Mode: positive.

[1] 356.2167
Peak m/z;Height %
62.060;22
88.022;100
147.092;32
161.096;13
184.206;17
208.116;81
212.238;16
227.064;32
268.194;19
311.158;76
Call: Neutral losses: C2H7N to 311.158. Peaks explained: 208.116 C12H18NS+, 88.022 C3H6NS+. Tentative composition C21H30N3S+. Estimated probability 0.56. Retention 17.2 min.

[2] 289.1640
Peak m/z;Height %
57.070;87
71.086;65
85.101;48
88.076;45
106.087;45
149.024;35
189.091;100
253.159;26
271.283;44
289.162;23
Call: By mass alone: 85.101 C6H13+, 71.086 C5H11+, 57.070 C4H9+. No formula scored well. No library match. Retention 17.1 min.

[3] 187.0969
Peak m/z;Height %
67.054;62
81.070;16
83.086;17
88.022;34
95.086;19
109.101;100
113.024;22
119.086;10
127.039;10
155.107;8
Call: Assigned ions: 113.024 C5H5O3+, 109.101 C8H13+, 67.054 C5H7+. Likely formula C9H14O4 ([M+H]+, ion C9H15O4+). Estimated probability 0.88. Retention 17.2 min.

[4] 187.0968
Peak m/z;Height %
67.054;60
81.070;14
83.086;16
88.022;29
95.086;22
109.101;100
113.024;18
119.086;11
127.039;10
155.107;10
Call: Peaks explained: 109.101 C8H13+, 95.086 C7H11+, 67.054 C5H7+. Likely formula C9H14O4 ([M+H]+, ion C9H15O4+). Estimated probability 0.87. Retention 17.1 min.

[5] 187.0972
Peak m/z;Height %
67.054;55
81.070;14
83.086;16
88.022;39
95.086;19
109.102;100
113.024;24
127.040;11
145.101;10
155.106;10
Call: Likely formula C9H14O4 ([M+H]+, ion C9H15O4+). Estimated probability 0.87. Retention 17.0 min.

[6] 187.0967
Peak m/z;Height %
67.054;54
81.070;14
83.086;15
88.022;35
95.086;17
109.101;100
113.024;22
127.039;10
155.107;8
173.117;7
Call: Peaks explained: 109.101 C8H13+, 67.054 C5H7+. Likely formula C9H14O4 ([M+H]+, ion C9H15O4+). Estimated probability 0.88. Retention 17.3 min.

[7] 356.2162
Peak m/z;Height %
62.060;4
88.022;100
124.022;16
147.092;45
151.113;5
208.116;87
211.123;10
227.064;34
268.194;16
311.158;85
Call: Neutral losses: C2H7N to 311.158. Peaks explained: 208.116 C12H18NS+, 88.022 C3H6NS+. Tentative composition C21H30N3S+. Estimated probability 0.56. Retention 17.3 min.

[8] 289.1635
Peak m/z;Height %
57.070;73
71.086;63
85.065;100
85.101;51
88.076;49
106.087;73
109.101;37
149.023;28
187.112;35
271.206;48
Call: By mass alone: 106.087 C4H12NO2+, 85.065 C5H9O+, 57.070 C4H9+. No formula scored well. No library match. Retention 17.0 min.

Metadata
Instrument: Q Exactive
Preparation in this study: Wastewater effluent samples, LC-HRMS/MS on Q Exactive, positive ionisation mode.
Run details: material: wastewater effluent; method: positive mode LC-MS/MS Q Exactive
Data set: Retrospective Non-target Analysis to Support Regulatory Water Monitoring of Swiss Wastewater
Keywords: wastewater, wastewater effluent
Accession: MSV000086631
